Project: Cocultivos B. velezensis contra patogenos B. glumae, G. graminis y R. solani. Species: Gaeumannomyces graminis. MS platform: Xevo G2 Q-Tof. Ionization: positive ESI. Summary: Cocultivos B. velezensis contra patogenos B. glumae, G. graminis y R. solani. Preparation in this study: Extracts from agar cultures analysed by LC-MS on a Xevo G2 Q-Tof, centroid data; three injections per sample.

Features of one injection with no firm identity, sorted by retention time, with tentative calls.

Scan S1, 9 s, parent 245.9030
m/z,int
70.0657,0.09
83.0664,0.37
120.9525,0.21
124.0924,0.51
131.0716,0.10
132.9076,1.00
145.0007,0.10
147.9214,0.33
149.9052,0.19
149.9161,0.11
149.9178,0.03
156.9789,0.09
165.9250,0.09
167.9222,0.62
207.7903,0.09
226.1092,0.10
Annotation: Likely inorganic or metal-containing ion. (p = 0.80)

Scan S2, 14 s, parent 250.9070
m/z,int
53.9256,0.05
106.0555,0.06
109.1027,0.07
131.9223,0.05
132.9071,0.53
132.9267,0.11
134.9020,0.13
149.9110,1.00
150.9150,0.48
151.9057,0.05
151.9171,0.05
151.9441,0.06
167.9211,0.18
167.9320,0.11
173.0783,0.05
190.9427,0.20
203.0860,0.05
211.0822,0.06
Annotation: Likely inorganic or metal-containing ion. (p = 0.80)

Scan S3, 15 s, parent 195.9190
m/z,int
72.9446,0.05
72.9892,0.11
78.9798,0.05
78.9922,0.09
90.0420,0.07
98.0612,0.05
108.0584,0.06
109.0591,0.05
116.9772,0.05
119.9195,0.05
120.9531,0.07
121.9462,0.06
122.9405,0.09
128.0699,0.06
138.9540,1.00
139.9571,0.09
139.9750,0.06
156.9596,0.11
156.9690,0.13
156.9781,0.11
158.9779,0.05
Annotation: Likely inorganic or metal-containing ion. (p = 0.65)

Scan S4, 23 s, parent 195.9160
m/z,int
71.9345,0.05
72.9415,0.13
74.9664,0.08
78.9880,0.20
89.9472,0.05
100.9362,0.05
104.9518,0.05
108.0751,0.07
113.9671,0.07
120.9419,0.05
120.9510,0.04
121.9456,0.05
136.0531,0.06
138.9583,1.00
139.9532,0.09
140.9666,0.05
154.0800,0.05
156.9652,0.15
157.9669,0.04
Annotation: Likely inorganic or metal-containing ion. (p = 0.80)

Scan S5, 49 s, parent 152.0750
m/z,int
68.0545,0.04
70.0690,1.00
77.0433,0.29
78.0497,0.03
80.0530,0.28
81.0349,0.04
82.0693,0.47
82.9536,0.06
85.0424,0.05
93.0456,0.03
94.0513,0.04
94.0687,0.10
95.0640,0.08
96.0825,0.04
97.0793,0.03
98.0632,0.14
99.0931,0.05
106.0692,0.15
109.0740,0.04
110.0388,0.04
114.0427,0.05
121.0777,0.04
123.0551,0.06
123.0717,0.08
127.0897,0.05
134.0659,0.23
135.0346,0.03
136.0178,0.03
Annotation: Neutral losses: CH2O2 to 106.0692, C2H5NO2 to 77.0433.

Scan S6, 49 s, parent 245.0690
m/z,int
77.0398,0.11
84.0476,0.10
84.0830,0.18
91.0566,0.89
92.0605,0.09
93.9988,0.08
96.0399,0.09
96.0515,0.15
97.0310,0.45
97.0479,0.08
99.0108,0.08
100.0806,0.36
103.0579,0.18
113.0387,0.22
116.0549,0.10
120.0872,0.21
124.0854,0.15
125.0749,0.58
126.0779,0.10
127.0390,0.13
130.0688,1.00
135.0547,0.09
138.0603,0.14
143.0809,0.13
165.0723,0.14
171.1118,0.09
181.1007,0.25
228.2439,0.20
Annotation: Small ions: 113.0387 C9H5+, 77.0398 C6H5+.

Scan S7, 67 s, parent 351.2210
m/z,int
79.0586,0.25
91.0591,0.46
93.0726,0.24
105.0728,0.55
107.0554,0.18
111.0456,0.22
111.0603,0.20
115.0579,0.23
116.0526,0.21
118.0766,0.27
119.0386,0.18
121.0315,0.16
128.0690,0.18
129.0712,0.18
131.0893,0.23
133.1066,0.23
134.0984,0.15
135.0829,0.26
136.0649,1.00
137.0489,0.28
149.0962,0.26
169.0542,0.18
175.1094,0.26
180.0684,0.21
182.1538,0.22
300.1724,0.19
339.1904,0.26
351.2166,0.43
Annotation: Small ions: 129.0712 C10H9+.

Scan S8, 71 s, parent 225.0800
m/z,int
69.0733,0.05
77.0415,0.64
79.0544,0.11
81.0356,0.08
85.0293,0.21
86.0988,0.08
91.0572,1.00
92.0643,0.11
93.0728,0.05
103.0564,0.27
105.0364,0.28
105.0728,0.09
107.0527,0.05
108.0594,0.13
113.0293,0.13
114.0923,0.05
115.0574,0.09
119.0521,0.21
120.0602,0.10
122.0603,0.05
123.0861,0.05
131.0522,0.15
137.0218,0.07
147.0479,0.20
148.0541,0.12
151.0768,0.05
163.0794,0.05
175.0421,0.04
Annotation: Small ions: 79.0544 C6H7+.

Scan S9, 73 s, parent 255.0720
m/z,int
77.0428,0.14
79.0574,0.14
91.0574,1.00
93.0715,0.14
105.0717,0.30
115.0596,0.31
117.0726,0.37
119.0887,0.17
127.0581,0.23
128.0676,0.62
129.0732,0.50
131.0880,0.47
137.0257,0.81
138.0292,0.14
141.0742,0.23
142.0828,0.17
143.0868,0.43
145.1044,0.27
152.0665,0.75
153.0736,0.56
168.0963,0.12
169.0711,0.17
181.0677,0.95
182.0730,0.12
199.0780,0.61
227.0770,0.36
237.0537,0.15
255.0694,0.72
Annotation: Neutral losses: CO to 227.0770, C3H2O3 to 169.0711.

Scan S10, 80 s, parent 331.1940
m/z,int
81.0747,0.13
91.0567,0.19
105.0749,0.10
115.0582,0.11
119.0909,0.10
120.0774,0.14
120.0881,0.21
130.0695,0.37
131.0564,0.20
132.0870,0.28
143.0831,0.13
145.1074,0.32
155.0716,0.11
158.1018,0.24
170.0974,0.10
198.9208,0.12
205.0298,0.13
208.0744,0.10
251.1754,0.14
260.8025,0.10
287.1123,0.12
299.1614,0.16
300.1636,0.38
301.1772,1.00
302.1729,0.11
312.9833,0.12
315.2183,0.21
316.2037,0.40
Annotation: Best ion formula, uncertain: C20H27O4+. This spectrum alone may not be enough to confirm it. Much of the strong signal is not assigned to this ion.

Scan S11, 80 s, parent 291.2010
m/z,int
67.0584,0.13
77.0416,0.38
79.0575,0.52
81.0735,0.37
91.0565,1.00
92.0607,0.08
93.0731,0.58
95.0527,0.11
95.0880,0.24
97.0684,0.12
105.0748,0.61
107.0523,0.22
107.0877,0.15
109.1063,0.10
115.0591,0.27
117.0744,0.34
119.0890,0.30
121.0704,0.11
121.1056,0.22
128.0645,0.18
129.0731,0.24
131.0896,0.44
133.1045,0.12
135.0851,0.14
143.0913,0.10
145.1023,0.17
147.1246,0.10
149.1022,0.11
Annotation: Unassigned.

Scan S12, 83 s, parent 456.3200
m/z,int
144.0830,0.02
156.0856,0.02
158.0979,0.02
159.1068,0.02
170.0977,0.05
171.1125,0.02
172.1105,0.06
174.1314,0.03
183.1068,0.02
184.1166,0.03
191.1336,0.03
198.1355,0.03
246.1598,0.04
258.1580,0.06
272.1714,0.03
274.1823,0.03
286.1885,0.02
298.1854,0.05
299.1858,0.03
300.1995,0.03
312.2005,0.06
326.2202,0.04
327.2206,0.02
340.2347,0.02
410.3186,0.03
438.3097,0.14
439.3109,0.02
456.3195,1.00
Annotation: Neutral losses: H2O to 438.3097. Small ions: 170.0977 C12H12N+, 158.0979 C11H12N+.

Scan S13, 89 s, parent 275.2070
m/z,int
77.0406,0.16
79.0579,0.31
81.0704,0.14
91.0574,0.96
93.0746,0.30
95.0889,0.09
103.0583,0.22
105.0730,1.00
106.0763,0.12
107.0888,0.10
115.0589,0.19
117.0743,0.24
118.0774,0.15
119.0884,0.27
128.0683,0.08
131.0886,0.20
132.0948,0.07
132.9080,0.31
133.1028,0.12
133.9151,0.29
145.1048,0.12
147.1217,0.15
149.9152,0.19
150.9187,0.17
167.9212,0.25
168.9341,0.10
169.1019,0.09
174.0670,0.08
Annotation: No confident match or formula.

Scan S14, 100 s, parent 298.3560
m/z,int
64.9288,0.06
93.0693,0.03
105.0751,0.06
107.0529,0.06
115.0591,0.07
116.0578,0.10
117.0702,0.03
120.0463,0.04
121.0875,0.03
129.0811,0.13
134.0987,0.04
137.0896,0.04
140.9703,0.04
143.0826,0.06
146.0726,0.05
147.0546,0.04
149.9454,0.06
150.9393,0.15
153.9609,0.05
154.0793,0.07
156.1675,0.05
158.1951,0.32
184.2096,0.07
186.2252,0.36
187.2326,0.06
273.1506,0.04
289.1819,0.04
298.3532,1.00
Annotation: Unassigned.

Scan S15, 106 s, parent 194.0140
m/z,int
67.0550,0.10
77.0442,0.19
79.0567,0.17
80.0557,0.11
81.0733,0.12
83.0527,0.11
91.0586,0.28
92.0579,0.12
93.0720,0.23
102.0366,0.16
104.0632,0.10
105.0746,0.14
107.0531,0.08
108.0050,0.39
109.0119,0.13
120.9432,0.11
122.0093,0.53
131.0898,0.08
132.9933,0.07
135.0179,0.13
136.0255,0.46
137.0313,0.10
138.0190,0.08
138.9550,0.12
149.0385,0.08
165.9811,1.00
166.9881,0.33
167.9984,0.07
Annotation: Neutral losses: C2H4 to 165.9811.

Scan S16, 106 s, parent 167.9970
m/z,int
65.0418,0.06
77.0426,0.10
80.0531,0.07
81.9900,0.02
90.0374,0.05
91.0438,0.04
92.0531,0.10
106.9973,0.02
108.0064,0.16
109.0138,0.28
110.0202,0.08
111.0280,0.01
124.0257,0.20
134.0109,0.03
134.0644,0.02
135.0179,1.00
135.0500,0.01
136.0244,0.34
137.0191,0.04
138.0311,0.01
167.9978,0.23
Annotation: Candidate ion formulas, none certain: C3H6NO5S+ (score 0.41, explains 52%).

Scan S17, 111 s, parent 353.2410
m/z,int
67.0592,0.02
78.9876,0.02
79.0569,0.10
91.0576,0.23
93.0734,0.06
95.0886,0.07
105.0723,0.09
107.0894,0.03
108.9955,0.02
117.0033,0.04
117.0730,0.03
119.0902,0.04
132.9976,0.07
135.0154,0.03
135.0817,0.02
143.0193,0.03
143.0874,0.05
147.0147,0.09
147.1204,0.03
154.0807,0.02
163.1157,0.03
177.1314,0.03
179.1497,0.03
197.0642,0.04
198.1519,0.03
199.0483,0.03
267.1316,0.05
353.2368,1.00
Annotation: Small ions: 135.0817 C9H11O+.

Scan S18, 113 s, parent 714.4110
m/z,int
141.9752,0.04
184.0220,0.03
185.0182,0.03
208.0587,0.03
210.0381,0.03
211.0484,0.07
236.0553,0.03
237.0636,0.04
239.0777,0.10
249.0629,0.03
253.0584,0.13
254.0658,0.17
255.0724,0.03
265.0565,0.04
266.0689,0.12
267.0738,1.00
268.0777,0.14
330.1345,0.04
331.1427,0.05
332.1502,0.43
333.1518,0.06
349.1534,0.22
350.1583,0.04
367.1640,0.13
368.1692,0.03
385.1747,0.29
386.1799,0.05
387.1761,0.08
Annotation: Candidate ion formulas, none certain: C36H60NO13+ (score 0.53, explains 97%). The first would be C36H56O13 as [M+NH4]+. Under C36H60NO13+: fragment formulas: 387.1761 C29H23O+, 385.1747 C15H29O11+, 367.1640 C15H27O10+, 349.1534 C15H25O9+, 332.1502 C18H22NO5+, 330.1345 C18H20NO5+, 267.0738 C9H15O9+, 266.0689 C12H12NO6+, 253.0584 C8H13O9+, 239.0777 C8H15O8+.

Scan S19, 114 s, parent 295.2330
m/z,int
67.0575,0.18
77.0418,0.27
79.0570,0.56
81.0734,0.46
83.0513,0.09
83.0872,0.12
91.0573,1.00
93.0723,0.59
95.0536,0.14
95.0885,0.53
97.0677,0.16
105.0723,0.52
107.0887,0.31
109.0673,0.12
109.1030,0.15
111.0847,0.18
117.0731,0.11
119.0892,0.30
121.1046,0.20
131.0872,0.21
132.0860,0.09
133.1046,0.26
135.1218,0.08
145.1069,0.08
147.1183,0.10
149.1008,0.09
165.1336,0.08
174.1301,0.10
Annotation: No annotation.
